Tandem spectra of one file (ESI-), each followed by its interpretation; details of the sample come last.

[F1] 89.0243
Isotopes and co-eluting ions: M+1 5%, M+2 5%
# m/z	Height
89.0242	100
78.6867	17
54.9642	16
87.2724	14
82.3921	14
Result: Composition C3H5O3-; not identified further. This scan alone may not settle the call. Retention time: 4.4 min. CE 35.

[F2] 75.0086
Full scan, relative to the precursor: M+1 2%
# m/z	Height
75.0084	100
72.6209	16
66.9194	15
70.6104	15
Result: Composition C2H3O3-; not identified further. This scan alone may not settle the call. Retention time: 4.5 min. CE 35.

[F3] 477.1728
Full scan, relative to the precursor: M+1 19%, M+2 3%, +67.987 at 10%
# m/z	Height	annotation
477.1723	100	C19H29N2O12- precursor
89.0241	33	C3H5O3-
274.0928	17	C11H16NO7-
100.0401	16	C4H6NO2-
184.0609	5	C8H10NO4-
256.0820	4	C11H14NO6-
138.0554	4	C7H8NO2-
202.0714	3	C8H12NO5-
306.0758	3
71.0133	3	C3H3O2-
101.0238	3	C4H5O3-
299.2929	3
139.1604	3
91.0669	3
Result: [M-H]- of C19H30N2O12; best candidate, uncertain: (NAG)(anNAM)-None, CC(=O)NC1C(OC2C3COC(O3)C(NC(C)=O)C2OC(C)C(=O)O)OC(CO)C(O)C1O. Confidence 0.64. Retention time: 4.5 min. CE 35.
Possible structures for C19H30N2O12 [M-H]- (probability): 0.64 (NAG)(anNAM)-None, CC(=O)NC1C(OC2C3COC(O3)C(NC(C)=O)C2OC(C)C(=O)O)OC(CO)C(O)C1O; 0.36 not listed

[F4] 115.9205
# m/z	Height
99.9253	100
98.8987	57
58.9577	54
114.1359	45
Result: Reads as inorganic or metal-containing ion. Confidence 0.65. Retention time: 4.6 min. CE 35.

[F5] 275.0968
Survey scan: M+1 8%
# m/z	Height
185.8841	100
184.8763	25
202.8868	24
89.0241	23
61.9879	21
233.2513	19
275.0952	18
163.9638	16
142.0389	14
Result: Composition C11H16NO7-; not identified further. The selected precursor is its M+1 isotope peak. Retention time: 4.4 min. CE 35.

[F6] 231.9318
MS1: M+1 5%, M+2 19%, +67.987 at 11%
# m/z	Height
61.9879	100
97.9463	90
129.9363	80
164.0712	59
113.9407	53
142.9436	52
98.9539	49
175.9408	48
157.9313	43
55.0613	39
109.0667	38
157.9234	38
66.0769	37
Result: Reads as inorganic or metal-containing ion. Confidence 0.80. Retention time: 4.4 min. CE 35.

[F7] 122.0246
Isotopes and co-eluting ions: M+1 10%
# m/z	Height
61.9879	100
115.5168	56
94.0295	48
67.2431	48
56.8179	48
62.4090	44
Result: Tentative composition C6H4NO2-. Some main peaks are unassigned, so the spectrum may be mixed. Retention time: 4.4 min. CE 35.

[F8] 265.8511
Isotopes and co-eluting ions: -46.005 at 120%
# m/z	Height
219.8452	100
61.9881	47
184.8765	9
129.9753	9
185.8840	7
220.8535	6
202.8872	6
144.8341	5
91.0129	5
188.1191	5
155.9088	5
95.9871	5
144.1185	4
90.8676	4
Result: Reads as inorganic or metal-containing ion. Confidence 0.80. Retention time: 4.5 min. CE 35.

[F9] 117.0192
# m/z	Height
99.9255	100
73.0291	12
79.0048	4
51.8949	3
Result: Reads as inorganic or metal-containing ion. Confidence 0.65. The spectrum may be mixed. Retention time: 4.5 min. CE 35.

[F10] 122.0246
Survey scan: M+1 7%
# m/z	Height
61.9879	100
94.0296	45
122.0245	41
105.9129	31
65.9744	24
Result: Tentative composition C6H4NO2-. This scan alone may not settle the call. Some main peaks are unassigned, so the spectrum may be mixed. Retention time: 4.6 min. CE 35.

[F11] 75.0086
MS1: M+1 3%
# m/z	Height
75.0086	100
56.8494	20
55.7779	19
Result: Composition C2H3O3-; not identified further. This scan alone may not settle the call. Retention time: 4.6 min. CE 35.

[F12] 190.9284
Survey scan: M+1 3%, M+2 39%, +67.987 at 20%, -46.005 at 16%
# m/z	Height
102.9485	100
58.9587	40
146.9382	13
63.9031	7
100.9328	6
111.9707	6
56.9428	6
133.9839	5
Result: Reads as inorganic or metal-containing ion. Confidence 0.80. Retention time: 4.5 min. CE 35.

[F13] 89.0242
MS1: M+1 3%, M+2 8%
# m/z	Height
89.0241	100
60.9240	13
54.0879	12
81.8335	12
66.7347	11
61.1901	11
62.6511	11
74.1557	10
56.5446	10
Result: Tentative composition C3H5O3-. Possibly formed in the source. Retention time: 4.5 min. CE 35.

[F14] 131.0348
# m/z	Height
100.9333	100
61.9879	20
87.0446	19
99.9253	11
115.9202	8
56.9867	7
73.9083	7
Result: Tentative composition C5H7O4-. Some main peaks are unassigned, so the spectrum may be mixed. The spectrum may be mixed. Retention time: 4.6 min. CE 35.

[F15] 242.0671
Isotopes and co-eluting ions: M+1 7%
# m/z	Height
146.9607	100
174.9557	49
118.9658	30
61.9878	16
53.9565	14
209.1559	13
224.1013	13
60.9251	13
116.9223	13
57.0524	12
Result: Composition C10H12NO6-; not identified further. Another ion of the same compound would help confirm this. Some main peaks are unassigned, so the spectrum may be mixed. Retention time: 4.4 min. CE 35.

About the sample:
Source: Vibrio cholerae
Acquired on: Thermo Fusion Orbitrap
Run details: material: bacterial cells; strain: N16961 background; method: rp neg; factor: mutanat; sample source: Bacterial origin
Data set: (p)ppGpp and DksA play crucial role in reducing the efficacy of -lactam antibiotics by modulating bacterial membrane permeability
